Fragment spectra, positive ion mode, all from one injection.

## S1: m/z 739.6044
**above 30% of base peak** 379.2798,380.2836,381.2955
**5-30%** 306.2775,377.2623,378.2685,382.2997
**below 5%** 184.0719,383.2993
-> Best ion formula, uncertain: C42H84NaO8+. This scan alone may not settle the call. Estimated probability 0.86. Elutes at 530 s.
Peaks: 381.2955 C21H42NaO4+; 379.2798 C21H40NaO4+

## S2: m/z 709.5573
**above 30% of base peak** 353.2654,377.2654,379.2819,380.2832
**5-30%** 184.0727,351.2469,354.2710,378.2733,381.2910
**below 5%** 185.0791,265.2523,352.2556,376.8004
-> Best ion formula, uncertain: C42H77O8+. This ion alone may not settle the call. Elutes at 512 s.

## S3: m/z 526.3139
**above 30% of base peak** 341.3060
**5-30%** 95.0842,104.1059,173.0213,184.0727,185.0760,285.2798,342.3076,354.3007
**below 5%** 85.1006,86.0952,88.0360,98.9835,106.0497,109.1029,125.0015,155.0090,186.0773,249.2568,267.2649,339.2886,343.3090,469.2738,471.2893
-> A weak lead: LPS 18:0, C24H48NO9P, [M+H]+. Estimated probability 0.55. Elutes at 422 s.
Peaks: 354.3007 C21H40NO3+; 341.3060 C21H41O3+; 184.0727 C5H15NO4P+; 173.0213 C3H10O6P+; 104.1059 C5H14NO+

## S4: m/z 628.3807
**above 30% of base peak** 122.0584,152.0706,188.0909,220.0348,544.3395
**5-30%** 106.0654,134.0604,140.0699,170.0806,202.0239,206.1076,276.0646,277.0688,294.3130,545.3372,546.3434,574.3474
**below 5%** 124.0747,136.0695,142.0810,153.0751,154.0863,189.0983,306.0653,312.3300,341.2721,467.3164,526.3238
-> Low-mass fragments fit 152.0706 C8H10NO2+, 106.0654 C7H8N+. Elutes at 427 s.

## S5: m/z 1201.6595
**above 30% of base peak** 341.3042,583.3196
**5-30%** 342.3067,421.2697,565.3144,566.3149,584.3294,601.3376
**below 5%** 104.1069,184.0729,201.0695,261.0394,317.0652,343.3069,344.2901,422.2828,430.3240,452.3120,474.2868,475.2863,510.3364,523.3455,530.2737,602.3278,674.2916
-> Best ion formula, uncertain: C54H107O24P2+. Elutes at 425 s.

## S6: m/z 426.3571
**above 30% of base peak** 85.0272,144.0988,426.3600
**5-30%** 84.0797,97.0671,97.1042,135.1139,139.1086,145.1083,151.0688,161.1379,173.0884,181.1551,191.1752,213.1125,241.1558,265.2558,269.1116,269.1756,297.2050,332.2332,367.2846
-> Ion formula C25H48NO4+; adduct and structure open. This scan alone may not settle the call. Estimated probability 0.98. Elutes at 468 s.
Peaks: 426.3600 C25H48NO4+ (precursor); 367.2846 C22H39O4+ (C3H9N lost); 297.2050 C17H29O4+; 213.1125 C11H17O4+; 85.0272 C4H5O2+; 84.0797 C5H10N+

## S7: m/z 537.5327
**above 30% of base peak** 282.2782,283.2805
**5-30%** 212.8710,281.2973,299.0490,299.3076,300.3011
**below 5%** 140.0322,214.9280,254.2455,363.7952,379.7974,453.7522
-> Tentatively N-[2-(hexadecanoylamino)ethyl]hexadecanamide, CCCCCCCCCCCCCCCC(=O)NCCNC(=O)CCCCCCCCCCCCCCC or a related isomer (C34H68N2O2, [M+H]+). This scan alone may not settle the call. Estimated probability 0.70. Elutes at 607 s.
Peaks: 282.2782 C18H36NO+
Ranked candidates for C34H68N2O2 [M+H]+: N-[2-(hexadecanoylamino)ethyl]hexadecanamide, CCCCCCCCCCCCCCCC(=O)NCCNC(=O)CCCCCCCCCCCCCCC (70%); something else (30%)

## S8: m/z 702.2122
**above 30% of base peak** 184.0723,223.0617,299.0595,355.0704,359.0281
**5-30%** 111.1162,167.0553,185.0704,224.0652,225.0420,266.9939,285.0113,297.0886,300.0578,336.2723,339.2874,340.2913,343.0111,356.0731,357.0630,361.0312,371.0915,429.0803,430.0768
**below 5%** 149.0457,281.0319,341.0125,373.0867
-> Likely siloxane background ion. Estimated probability 0.95. Elutes at 586 s.

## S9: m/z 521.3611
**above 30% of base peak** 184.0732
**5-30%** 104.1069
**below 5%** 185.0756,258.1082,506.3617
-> Low-mass fragments fit 104.1069 C5H14NO+. Commonly read as 104.1069 (choline), though other structures fit. Candidate ion formulas, none certain: C26H53N2O6S+, score 0.13. Elutes at 453 s.

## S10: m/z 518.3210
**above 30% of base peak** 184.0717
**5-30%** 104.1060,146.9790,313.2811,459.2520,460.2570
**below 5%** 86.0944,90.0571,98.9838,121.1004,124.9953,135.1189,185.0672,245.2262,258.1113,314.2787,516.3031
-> Likely formula C26H48NO7P ([M+H]+, ion C26H49NO7P+). Likely class: Glycerophospholipids. Estimated probability 0.86. Elutes at 424 s.
Peaks: 184.0717 C9H12O4+•; 104.1060 C5H14NO+

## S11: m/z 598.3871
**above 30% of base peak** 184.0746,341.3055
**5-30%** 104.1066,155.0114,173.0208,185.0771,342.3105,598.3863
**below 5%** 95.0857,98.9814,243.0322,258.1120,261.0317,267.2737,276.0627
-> A weak lead: LPC 24:5, C32H56NO7P, [M+H]+. This scan alone may not settle the call. Estimated probability 0.59. Elutes at 431 s.
Peaks: 598.3863 C32H57NO7P+ (precursor); 341.3055 C21H41O3+; 184.0746 C12H10NO+; 173.0208 C3H10O6P+; 104.1066 C5H14NO+; 95.0857 C7H11+

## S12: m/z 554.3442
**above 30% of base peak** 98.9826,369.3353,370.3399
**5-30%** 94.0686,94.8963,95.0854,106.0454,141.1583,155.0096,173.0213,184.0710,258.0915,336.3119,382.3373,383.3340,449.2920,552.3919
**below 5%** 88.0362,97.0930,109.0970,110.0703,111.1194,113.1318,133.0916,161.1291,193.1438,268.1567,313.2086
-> Ion formula C26H53NO9P+; adduct and structure open. Likely class: Glycerophospholipids. This scan alone may not settle the call. Estimated probability 0.97. Elutes at 479 s.
Peaks: 369.3353 C23H45O3+; 193.1438 C9H21O4+; 173.0213 C3H10O6P+; 155.0096 C3H8O5P+; 113.1318 C8H17+; 95.0854 C7H11+

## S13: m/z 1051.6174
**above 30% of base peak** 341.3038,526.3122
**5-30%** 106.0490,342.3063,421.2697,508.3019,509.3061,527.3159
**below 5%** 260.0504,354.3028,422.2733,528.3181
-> Ion formula C48H97N2O18P2+; adduct and structure open. Some main peaks are unassigned, so the spectrum may be mixed. Elutes at 429 s.

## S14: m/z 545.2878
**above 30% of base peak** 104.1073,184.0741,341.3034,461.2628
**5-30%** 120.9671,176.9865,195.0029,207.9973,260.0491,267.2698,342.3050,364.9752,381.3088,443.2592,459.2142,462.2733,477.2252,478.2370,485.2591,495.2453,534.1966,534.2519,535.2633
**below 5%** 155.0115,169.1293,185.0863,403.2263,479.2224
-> Mass differences fit C5H8 to 477.2252. Low-mass fragments fit 104.1073 C5H14NO+. Commonly read as 104.1073 (choline), though other structures fit. Elutes at 432 s.

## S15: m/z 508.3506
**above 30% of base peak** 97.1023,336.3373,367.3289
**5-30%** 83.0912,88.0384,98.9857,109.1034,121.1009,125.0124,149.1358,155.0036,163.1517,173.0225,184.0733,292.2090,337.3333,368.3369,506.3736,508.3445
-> Low-mass fragments fit 121.1009 C9H13+, 88.0384 C3H6NO2+. Elutes at 441 s.

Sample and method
Sample origin: Mus musculus
MS platform: maXis
Treatment: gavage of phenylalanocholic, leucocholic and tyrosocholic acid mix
Material: stomach
Health: healthy
Method: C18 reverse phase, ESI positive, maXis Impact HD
Extract: methanol-water (7:3)
Background: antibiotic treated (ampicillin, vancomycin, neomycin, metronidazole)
Project: Antibiotic Mice All Tissue
Keywords: Antibiotics, Bile Acids, Mice tissue
